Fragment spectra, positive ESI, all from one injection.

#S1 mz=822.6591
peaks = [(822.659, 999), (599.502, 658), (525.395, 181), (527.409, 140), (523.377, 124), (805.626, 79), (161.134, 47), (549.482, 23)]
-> C52H88NO6+; most likely C52H84O6 as [M+NH4]+. No structure assigned. (p = 0.88). Elutes at 544 s.
Peaks:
- 161.134: C12H17+
- 523.377: C34H51O4+
- 525.395: C34H53O4+
- 527.409: C34H55O4+
- 599.502: C39H67O4+
- 822.659: C52H88NO6+ precursor

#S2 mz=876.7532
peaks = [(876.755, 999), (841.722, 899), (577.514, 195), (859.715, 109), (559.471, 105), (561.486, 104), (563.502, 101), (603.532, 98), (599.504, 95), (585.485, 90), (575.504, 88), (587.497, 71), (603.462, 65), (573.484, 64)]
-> Tentative composition C54H100NO7+. What was isolated is the M+2 isotope of that ion. Elutes at 539 s.

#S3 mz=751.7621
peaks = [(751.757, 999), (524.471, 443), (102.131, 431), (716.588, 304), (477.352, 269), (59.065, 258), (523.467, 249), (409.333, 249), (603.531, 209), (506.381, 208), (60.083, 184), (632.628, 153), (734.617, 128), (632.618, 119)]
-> Formula: undetermined. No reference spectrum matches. Elutes at 531 s.

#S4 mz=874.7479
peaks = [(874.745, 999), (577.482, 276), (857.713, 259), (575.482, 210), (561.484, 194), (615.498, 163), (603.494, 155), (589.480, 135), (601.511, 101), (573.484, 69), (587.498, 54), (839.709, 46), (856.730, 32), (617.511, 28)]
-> Tentative composition C54H100NO7+. (p = 0.86). Elutes at 541 s.
Peaks:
- 561.484: C36H65O4+
- 573.484: C37H65O4+
- 577.482: C36H65O5+
- 589.480: C37H65O5+
- 603.494: C38H67O5+
- 615.498: C39H67O5+
- 617.511: C39H69O5+
- 839.709: C54H95O6+ (H2O + NH3 lost)
- 874.745: C54H100NO7+ precursor

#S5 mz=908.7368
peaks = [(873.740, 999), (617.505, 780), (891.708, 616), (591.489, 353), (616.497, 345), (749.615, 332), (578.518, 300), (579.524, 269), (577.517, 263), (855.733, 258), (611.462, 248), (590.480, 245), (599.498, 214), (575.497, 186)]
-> Tentative composition C57H98NO7+. (p = 0.49). Elutes at 521 s.
Peaks:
- 577.517: C37H69O4+
- 578.518: C36H68NO4+
- 590.480: C36H64NO5+
- 616.497: C38H66NO5+
- 749.615: C49H81O5+
- 891.708: C57H95O7+ (NH3 lost)

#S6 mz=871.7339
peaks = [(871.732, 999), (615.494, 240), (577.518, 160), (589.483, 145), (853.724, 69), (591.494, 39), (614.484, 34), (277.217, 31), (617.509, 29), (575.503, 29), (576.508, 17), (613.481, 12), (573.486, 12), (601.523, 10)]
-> Tentative composition C55H99O7+. Elutes at 549 s.
Peaks:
- 277.217: C18H29O2+
- 573.486: C37H65O4+
- 575.503: C37H67O4+
- 577.518: C37H69O4+
- 589.483: C37H65O5+
- 601.523: C39H69O4+
- 613.481: C39H65O5+
- 615.494: C39H67O5+
- 853.724: C55H97O6+ (H2O lost)
- 871.732: C55H99O7+ precursor

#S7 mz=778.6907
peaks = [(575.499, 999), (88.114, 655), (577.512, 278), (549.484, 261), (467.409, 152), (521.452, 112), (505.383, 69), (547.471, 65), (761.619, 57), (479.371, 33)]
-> Ion formula C48H92NO6+; adduct and structure open. A better scan would help confirm this. Elutes at 532 s.

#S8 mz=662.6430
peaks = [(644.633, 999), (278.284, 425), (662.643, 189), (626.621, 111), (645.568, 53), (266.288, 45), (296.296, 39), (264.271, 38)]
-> Tentatively the lipid Cer 43:2;O2 (C43H83NO3, [M+H]+). (p = 0.58). Elutes at 512 s.
Peaks:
- 278.284: C19H36N+
- 626.621: C43H80NO+ (2 H2O lost)
- 644.633: C43H82NO2+ (H2O lost)
- 662.643: C43H84NO3+ precursor

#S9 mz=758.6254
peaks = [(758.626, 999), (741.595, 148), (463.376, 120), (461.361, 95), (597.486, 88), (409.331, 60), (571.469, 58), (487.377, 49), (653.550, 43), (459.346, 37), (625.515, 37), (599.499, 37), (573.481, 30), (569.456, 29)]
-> Ion formula C47H84NO6+; adduct and structure open. Likely class: Glycerolipids. (p = 0.92). Elutes at 523 s.
Peaks:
- 409.331: C25H45O4+
- 459.346: C29H47O4+
- 461.361: C29H49O4+
- 463.376: C29H51O4+
- 487.377: C31H51O4+
- 569.456: C37H61O4+
- 571.469: C37H63O4+
- 597.486: C39H65O4+
- 625.515: C41H69O4+
- 653.550: C43H73O4+
- 758.626: C47H84NO6+ precursor

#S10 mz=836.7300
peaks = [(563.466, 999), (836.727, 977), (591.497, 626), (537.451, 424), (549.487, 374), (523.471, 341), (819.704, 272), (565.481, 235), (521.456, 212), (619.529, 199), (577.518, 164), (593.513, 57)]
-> C51H98NO7+; most likely C51H94O7 as [M+NH4]+. No structure assigned. Likely class: Glycerolipids. (p = 0.99). Elutes at 544 s.
Peaks:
- 521.456: C33H61O4+
- 523.471: C33H63O4+
- 537.451: C33H61O5+
- 549.487: C35H65O4+
- 563.466: C35H63O5+
- 565.481: C35H65O5+
- 577.518: C37H69O4+
- 591.497: C37H67O5+
- 593.513: C37H69O5+
- 619.529: C39H71O5+
- 819.704: C51H95O7+ (NH3 lost)
- 836.727: C51H98NO7+ precursor

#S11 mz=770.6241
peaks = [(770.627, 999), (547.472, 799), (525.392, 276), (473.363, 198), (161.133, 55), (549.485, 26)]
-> Tentative composition C48H84NO6+. Elutes at 535 s.
Peaks:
- 161.133: C12H17+
- 473.363: C30H49O4+
- 525.392: C34H53O4+
- 547.472: C35H63O4+
- 770.627: C48H84NO6+ precursor

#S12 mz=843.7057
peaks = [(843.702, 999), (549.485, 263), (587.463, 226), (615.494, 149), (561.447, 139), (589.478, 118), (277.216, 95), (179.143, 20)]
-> Tentative composition C53H95O7+. Another ion of the same compound would help confirm this. (p = 0.50). Elutes at 541 s.
Peaks:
- 179.143: C12H19O+
- 277.216: C18H29O2+
- 549.485: C35H65O4+
- 587.463: C37H63O5+
- 615.494: C39H67O5+
- 843.702: C53H95O7+ precursor

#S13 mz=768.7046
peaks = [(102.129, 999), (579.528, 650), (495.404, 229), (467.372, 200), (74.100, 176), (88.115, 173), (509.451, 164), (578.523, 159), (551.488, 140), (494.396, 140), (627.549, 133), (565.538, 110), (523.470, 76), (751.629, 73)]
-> Tentative composition C47H94NO6+. A better scan would help confirm this. Elutes at 544 s.

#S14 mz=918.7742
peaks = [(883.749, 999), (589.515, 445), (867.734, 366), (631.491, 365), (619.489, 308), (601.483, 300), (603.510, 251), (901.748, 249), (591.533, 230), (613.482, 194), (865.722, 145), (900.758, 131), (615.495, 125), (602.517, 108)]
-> Tentative composition C56H104NO8+. (p = 0.90). Elutes at 542 s.
Peaks:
- 589.515: C38H69O4+
- 591.533: C38H71O4+
- 601.483: C38H65O5+
- 602.517: C38H68NO4+
- 615.495: C39H67O5+
- 631.491: C39H67O6+
- 865.722: C56H97O6+ (2 H2O + NH3 lost)
- 901.748: C56H101O8+ (NH3 lost)

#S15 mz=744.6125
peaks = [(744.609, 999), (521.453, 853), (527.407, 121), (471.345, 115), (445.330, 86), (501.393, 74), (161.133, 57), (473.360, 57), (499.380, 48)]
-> Tentative composition C46H82NO6+. Elutes at 531 s.
Peaks:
- 161.133: C12H17+
- 445.330: C28H45O4+
- 471.345: C30H47O4+
- 473.360: C30H49O4+
- 499.380: C32H51O4+
- 501.393: C32H53O4+
- 521.453: C33H61O4+
- 527.407: C34H55O4+
- 744.609: C46H82NO6+ precursor

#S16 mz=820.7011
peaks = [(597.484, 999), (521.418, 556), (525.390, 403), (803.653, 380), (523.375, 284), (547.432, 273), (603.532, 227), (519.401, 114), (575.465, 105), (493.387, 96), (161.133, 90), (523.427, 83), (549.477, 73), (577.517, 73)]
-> Tentative composition C50H94NO7+. A better scan would help confirm this. Elutes at 523 s.

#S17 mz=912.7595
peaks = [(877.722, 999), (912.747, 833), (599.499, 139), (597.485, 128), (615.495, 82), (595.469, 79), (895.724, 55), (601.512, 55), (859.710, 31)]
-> Tentative composition C57H102NO7+. Elutes at 527 s.
Peaks:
- 595.469: C39H63O4+
- 597.485: C39H65O4+
- 599.499: C39H67O4+
- 615.495: C39H67O5+
- 877.722: C57H97O6+ (H2O + NH3 lost)

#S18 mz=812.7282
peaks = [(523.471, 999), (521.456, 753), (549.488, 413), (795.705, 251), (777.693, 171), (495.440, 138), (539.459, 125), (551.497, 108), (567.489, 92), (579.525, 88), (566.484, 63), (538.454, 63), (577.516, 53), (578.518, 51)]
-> Tentative composition C49H98NO7+. Elutes at 536 s.
Peaks:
- 495.440: C31H59O4+
- 523.471: C33H63O4+
- 777.693: C49H93O6+ (H2O + NH3 lost)
- 795.705: C49H95O7+ (NH3 lost)

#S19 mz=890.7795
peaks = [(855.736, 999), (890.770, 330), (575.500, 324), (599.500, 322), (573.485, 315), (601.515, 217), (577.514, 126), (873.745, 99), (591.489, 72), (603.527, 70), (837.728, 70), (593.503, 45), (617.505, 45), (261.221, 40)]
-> Ion formula C55H104NO7+; adduct and structure open. Elutes at 547 s.

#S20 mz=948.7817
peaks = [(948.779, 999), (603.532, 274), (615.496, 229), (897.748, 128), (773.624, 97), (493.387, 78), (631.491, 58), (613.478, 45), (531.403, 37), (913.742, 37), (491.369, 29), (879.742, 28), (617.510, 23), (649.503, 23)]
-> Tentative composition C57H106NO9+. Elutes at 524 s.
Peaks:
- 491.369: C37H47+
- 531.403: C33H55O5+
- 603.532: C39H71O4+
- 615.496: C39H67O5+
- 617.510: C39H69O5+
- 631.491: C39H67O6+
- 649.503: C39H69O7+
- 773.624: C48H85O7+
- 948.779: C57H106NO9+ precursor

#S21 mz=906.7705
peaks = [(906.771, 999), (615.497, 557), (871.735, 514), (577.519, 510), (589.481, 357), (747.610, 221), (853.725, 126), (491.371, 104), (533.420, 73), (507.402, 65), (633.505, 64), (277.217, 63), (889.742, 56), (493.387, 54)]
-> Ion formula C55H104NO8+; adduct and structure open. Likely class: Glycerolipids. (p = 0.99). Elutes at 524 s.
Peaks:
- 277.217: C18H29O2+
- 507.402: C31H55O5+
- 533.420: C33H57O5+
- 577.519: C37H69O4+
- 589.481: C37H65O5+
- 633.505: C39H69O6+
- 747.610: C46H83O7+
- 853.725: C55H97O6+ (2 H2O + NH3 lost)
- 871.735: C55H99O7+ (H2O + NH3 lost)
- 906.771: C55H104NO8+ precursor

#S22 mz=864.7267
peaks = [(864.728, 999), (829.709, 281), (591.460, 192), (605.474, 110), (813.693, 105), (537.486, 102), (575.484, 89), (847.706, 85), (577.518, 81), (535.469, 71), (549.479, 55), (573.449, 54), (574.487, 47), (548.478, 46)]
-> Ion formula C52H98NO8+; adduct and structure open. Likely class: Glycerolipids. (p = 0.94). Elutes at 518 s.
Peaks:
- 535.469: C34H63O4+
- 537.486: C34H65O4+
- 574.487: C36H64NO4+
- 577.518: C37H69O4+
- 591.460: C36H63O6+
- 605.474: C37H65O6+
- 847.706: C52H95O8+ (NH3 lost)
- 864.728: C52H98NO8+ precursor

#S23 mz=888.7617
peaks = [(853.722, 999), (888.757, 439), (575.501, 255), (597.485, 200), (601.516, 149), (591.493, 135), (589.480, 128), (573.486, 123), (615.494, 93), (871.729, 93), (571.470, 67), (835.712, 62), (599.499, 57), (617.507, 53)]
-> Ion formula C55H102NO7+; adduct and structure open. Elutes at 539 s.

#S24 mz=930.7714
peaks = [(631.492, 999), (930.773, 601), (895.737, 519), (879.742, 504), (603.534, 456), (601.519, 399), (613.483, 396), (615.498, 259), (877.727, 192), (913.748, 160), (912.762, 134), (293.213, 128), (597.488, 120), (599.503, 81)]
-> Tentative composition C57H104NO8+. Elutes at 537 s.
Peaks:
- 293.213: C18H29O3+
- 597.488: C39H65O4+
- 599.503: C39H67O4+
- 601.519: C39H69O4+
- 603.534: C39H71O4+
- 613.483: C39H65O5+
- 615.498: C39H67O5+
- 631.492: C39H67O6+
- 877.727: C57H97O6+ (2 H2O + NH3 lost)
- 895.737: C57H99O7+ (H2O + NH3 lost)
- 912.762: C57H102NO7+ (H2O lost)
- 913.748: C57H101O8+ (NH3 lost)
- 930.773: C57H104NO8+ precursor

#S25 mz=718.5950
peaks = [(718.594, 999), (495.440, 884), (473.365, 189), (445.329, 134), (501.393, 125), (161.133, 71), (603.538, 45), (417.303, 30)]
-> [M+NH4]+ of C44H76O6; a weak lead is (3-hexadecanoyloxy-2-octadecanoyloxypropyl) benzoate, CCCCCCCCCCCCCCCCCC(=O)OC(COC(=O)CCCCCCCCCCCCCCC)COC(=O)c1ccccc1 or something close to it. (p = 0.51). Elutes at 526 s.
Peaks:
- 161.133: C12H17+
- 445.329: C28H45O4+
- 473.365: C30H49O4+
- 495.440: C31H59O4+
- 501.393: C32H53O4+
- 603.538: C39H71O4+
- 718.594: C44H80NO6+ precursor

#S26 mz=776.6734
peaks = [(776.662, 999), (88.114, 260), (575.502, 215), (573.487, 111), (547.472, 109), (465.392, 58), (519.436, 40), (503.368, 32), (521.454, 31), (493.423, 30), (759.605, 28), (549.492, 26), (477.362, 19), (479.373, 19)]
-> Ion formula C48H90NO6+; adduct and structure open. Likely class: Glycerolipids. (p = 0.95). Elutes at 513 s.
Peaks:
- 465.392: C29H53O4+
- 477.362: C29H49O5+
- 479.373: C29H51O5+
- 493.423: C31H57O4+
- 521.454: C33H61O4+
- 547.472: C35H63O4+
- 549.492: C35H65O4+
- 573.487: C37H65O4+
- 575.502: C37H67O4+

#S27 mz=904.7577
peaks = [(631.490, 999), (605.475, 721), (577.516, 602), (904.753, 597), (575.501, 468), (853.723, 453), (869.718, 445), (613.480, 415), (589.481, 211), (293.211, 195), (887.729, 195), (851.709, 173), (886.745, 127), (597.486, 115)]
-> Tentative composition C55H102NO8+. Elutes at 534 s.
Peaks:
- 293.211: C18H29O3+
- 575.501: C37H67O4+
- 577.516: C37H69O4+
- 589.481: C37H65O5+
- 605.475: C37H65O6+
- 631.490: C39H67O6+
- 851.709: C55H95O6+ (2 H2O + NH3 lost)
- 869.718: C55H97O7+ (H2O + NH3 lost)
- 886.745: C55H100NO7+ (H2O lost)
- 887.729: C55H99O8+ (NH3 lost)
- 904.753: C55H102NO8+ precursor

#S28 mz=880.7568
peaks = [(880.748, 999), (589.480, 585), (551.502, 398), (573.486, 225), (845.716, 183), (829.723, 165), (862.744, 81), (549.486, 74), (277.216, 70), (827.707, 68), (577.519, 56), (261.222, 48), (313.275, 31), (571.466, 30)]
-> Formula: undetermined. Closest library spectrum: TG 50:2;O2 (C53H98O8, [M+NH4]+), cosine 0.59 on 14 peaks; too weak to name it. Elutes at 541 s.

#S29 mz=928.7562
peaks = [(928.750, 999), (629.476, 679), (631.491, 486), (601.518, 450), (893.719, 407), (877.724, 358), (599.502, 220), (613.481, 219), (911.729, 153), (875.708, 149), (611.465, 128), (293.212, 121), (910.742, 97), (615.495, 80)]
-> Formula: undetermined. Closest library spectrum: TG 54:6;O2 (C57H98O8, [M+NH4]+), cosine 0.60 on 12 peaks; too weak to name it. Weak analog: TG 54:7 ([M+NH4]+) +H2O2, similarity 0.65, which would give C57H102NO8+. Elutes at 521 s.

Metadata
Source: Homo sapiens
Run details: material: white adipose tissue; dose: 1 uM; method: positive ion mode; time: 7 days
Dataset: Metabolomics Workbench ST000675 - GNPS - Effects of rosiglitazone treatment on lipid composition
